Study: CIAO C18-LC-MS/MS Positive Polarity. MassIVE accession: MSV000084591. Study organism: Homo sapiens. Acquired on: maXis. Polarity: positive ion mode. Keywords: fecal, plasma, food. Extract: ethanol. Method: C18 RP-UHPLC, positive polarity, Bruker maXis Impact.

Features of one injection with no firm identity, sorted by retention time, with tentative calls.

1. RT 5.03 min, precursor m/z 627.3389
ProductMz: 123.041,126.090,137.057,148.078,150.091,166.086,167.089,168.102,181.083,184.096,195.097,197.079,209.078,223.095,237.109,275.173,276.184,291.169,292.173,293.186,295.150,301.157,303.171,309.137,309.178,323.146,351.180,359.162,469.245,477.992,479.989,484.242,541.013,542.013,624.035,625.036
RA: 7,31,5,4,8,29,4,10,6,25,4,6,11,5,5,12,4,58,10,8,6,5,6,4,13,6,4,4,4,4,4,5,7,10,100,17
ion: -,C7H12NO+,-,-,-,C9H12NO2+,-,C9H14NO2+,-,C9H14NO3+,-,-,-,-,-,C16H23N2O2+,-,C16H23N2O3+,-,-,-,-,C22H23O+,-,C16H25N2O4+,C17H23O6+,-,C24H23O3+,-,-,-,-,-,-,-,-
Result: Best ion formula, uncertain: C33H47N4O8+. This ion alone may not settle the call. Estimated probability 0.56.

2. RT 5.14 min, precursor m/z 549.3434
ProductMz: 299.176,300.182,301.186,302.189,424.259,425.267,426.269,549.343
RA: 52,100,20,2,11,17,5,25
ion: -,C18H24N2O2+•,-,-,C30H34NO+,C27H37O4+,-,precursor
Result: Ion C32H45N4O4+, likely [M+H]+ of C32H44N4O4; structure open. Class: Tetrapyrroles and derivatives. A better scan would help confirm this. Estimated probability 0.89.

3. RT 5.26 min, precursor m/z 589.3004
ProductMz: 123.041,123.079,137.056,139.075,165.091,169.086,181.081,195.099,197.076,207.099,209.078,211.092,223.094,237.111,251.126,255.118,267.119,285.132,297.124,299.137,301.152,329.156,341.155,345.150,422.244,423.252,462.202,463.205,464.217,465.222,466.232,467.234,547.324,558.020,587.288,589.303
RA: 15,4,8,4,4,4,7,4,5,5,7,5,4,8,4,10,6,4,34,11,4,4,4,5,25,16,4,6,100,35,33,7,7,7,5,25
ion: -,-,-,-,-,-,-,-,-,-,-,-,-,-,-,-,-,-,-,C17H19N2O3+,-,-,-,-,C30H32NO+,-,C31H28NO3+,-,C31H30NO3+,-,-,-,-,-,-,precursor
Result: Ion C33H41N4O6+, likely [M+H]+ of C33H40N4O6; structure open. A better scan would help confirm this. Estimated probability 0.91.
Ranked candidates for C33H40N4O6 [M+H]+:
CC=C1C(=CC2=NC(=Cc3[nH]c(CC4NC(=O)C(CC)=C4C)c(C)c3CCC(=O)O)C(CCC(=O)O)=C2C)NC(=O)C1C (in silico) (0.13)
other (0.87)

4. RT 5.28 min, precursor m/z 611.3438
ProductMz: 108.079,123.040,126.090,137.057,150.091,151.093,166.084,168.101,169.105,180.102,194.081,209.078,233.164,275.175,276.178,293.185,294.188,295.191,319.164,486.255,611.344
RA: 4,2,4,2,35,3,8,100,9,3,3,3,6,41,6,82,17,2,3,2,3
ion: -,-,C7H12NO+,-,C9H12NO+,-,C9H12NO2+,C9H14NO2+,-,-,-,-,C14H21N2O+,-,-,C19H23N3+•,-,-,-,-,precursor
Result: Best ion formula, uncertain: C33H47N4O7+. Estimated probability 0.85.

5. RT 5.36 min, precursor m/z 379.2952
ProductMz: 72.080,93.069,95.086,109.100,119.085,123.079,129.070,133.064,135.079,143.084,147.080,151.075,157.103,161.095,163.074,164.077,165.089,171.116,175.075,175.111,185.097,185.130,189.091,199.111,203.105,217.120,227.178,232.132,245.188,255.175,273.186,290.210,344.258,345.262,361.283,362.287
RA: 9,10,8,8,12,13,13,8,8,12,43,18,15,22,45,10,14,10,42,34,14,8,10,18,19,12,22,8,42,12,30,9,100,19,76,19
ion: C4H10N+,C7H9+,-,C8H13+,C9H11+,-,C10H9+,C9H9O+,C9H11O+,C11H11+,C10H11O+,C9H11O2+,-,C11H13O+,C10H11O2+,-,C10H13O2+,C13H15+,-,C12H15O+,-,-,-,-,C13H15O2+,-,-,-,C17H25O+,-,-,C18H28NO2+ (loss of C4H11NO),-,-,C22H37N2O2+ (loss of H2O),-
Result: Best ion formula, uncertain: C22H39N2O3+. Estimated probability 0.54.

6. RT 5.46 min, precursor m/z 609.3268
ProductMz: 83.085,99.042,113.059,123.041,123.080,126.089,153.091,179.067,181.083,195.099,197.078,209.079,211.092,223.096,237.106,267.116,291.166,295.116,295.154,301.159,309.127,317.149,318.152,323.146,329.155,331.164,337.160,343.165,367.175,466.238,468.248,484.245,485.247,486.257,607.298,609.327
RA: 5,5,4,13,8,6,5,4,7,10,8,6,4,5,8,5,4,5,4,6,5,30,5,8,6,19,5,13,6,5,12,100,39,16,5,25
ion: C6H11+,-,C6H9O2+,-,-,-,C9H13O2+,-,-,-,-,-,-,C13H11N4+,-,-,-,-,-,-,-,C20H19N3O+•,-,C17H23O6+,-,C18H23N2O4+,-,C22H21N3O+•,C20H23N4O3+,-,-,C31H34NO4+,-,C26H36N3O6+,-,precursor
Result: Ion C33H45N4O7+, likely [M+H]+ of C33H44N4O7; structure open. A better scan would help confirm this. Estimated probability 0.90.

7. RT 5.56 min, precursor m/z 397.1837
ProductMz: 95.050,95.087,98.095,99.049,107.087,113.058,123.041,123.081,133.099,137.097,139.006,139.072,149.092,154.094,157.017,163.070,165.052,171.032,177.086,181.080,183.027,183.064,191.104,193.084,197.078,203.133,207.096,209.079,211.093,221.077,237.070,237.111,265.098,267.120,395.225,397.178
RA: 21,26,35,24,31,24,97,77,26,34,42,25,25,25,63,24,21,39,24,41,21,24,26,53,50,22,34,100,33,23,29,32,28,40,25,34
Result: Best ion formula, uncertain: C18H30NaO8+. This spectrum alone may not be enough to confirm it.

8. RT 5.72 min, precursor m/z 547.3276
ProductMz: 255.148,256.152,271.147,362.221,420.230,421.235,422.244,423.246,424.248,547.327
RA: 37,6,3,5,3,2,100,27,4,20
ion: C16H19N2O+,-,-,C23H28N3O+,-,-,C30H32NO+,-,-,precursor
Result: Ion C32H43N4O4+, likely [M+H]+ of C32H42N4O4; structure open. Estimated probability 0.80.

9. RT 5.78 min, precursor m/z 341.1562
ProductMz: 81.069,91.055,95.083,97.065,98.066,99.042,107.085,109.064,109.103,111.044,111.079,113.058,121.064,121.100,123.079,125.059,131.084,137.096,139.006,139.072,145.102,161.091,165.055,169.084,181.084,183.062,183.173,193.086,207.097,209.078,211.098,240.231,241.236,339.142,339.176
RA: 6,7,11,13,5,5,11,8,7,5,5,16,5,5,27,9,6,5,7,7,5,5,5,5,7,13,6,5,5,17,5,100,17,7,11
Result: Best ion formula, uncertain: C15H26NaO7+. This spectrum alone may not be enough to confirm it. Much of the strong signal is not assigned to this ion.

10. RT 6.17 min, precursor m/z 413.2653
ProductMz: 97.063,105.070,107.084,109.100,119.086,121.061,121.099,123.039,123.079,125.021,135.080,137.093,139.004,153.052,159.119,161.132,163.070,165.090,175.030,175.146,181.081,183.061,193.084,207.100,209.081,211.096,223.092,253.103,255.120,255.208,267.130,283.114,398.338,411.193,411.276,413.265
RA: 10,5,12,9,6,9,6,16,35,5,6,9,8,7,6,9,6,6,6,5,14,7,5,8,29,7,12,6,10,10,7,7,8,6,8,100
ion: C6H9O+,C8H9+,C8H11+,C8H13+,-,C6H10NaO+,-,-,-,C6H5O3+,C9H11O+,C7H14NaO+,-,C6H10NaO3+,-,-,-,C10H13O2+,-,C13H19+,-,-,C11H13O3+,C12H15O3+,-,C11H15O4+,C10H16NaO4+,-,-,C19H27+,-,-,-,-,-,precursor
Result: Best ion formula, uncertain: C24H38NaO4+. Estimated probability 0.80.

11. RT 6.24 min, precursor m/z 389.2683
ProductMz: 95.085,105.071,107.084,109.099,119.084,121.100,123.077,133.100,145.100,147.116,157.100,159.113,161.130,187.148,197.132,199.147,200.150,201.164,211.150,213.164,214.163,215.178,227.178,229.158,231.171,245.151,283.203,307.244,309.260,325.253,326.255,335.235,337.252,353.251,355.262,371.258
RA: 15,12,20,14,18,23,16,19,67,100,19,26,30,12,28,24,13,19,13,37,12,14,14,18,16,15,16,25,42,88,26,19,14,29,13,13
ion: C7H11+,-,C8H11+,-,C9H11+,C9H13+,-,C10H13+,C11H13+,C11H15+,C12H13+,-,C12H17+,-,C15H17+,C15H19+,-,-,-,-,-,C16H23+,C17H23+,C16H21O+,-,C16H21O2+,C20H27O+,-,-,-,-,C24H31O+ (loss of 3 H2O),-,-,-,-
Result: Tentatively 3,12-Diketocholanic acid, CC(CCC(=O)O)C1CCC2C3CCC4CC(=O)CCC4(C)C3CC(=O)C12C (C24H36O4, [M+H]+). Class: Steroids and steroid derivatives. Estimated probability 0.66.
Ranked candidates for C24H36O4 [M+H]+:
3,12-Diketocholanic acid, CC(CCC(=O)O)C1CCC2C3CCC4CC(=O)CCC4(C)C3CC(=O)C12C (0.66)
7,12-Dioxo-5beta-cholan-24-oic acid, CC(CCC(=O)O)C1CCC2C3C(=O)CC4CCCCC4(C)C3CC(=O)C12C (0.03)
other (0.31)

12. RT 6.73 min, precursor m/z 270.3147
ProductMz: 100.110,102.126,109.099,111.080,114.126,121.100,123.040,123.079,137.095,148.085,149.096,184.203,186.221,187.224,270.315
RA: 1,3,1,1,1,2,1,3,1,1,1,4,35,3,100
ion: -,-,-,-,-,-,-,-,-,-,-,-,C12H28N+ (loss of C6H12),-,precursor
Result: The ion is C18H40N+. A better scan would help confirm this. Estimated probability 0.97.

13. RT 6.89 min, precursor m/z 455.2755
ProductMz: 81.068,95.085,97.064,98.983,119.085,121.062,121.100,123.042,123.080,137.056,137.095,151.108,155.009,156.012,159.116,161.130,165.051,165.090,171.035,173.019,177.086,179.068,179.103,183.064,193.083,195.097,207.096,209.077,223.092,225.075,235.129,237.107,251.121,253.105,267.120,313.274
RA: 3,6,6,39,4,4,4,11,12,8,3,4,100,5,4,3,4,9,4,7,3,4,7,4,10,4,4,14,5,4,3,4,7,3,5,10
ion: -,C7H11+,C6H9O+,H4O4P+,C9H11+,-,C9H13+,-,-,-,-,-,C3H8O5P+,-,-,-,-,C10H13O2+,-,C3H10O6P+,-,-,-,-,-,-,-,-,-,-,-,-,-,-,-,-
Result: Ion C21H44O8P+, likely [M+H]+ of C21H43O8P; structure open. A better scan would help confirm this. Estimated probability 0.89.
Ranked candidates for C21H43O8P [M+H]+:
CCCCCCCCCCCCCCCC(=O)OCC(O)COP(=O)(O)OCCO (in silico) (0.14)
CCCCCCCCCCCCCC(=O)OCC(O)COP(=O)(O)OCC(O)CC (0.06)
CCCCCCCCCCCCCCCC(=O)OCC(COP(=O)(O)O)OCCO (0.04)
other (0.76)

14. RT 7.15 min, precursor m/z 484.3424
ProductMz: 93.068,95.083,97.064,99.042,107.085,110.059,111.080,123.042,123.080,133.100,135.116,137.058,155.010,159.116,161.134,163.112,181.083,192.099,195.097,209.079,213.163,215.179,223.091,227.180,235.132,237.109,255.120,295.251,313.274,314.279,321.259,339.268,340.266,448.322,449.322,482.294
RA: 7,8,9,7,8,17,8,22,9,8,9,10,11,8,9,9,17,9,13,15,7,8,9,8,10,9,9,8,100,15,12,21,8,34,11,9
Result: Best ion formula, uncertain: C30H46NO4+. A better scan would help confirm this.

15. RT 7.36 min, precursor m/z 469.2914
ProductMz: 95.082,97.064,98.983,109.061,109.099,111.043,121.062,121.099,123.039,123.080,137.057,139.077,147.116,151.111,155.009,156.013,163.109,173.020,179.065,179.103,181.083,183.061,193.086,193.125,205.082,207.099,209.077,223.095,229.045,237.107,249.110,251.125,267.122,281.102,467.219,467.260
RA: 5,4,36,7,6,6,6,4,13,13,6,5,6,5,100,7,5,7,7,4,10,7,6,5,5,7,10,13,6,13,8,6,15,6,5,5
ion: -,C6H9O+,H4O4P+,-,C8H13+,C6H7O2+,-,-,-,-,-,-,C11H15+,C10H15O+,C3H8O5P+,-,-,C3H10O6P+,-,-,-,-,-,-,-,-,-,C12H15O4+,C6H14O7P+,-,C14H17O4+,-,-,-,-,-
Result: Likely the lipid LPG O-16:1 (C22H45O8P, [M+H]+). A better scan would help confirm this. Estimated probability 0.71.

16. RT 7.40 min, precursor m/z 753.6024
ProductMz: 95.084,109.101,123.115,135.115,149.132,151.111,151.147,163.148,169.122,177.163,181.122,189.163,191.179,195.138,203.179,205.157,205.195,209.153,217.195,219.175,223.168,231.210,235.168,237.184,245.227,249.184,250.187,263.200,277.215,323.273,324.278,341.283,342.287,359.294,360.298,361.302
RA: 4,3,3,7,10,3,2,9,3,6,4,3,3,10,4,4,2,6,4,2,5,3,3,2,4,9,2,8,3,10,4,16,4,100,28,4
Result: The ion is C48H81O6+.
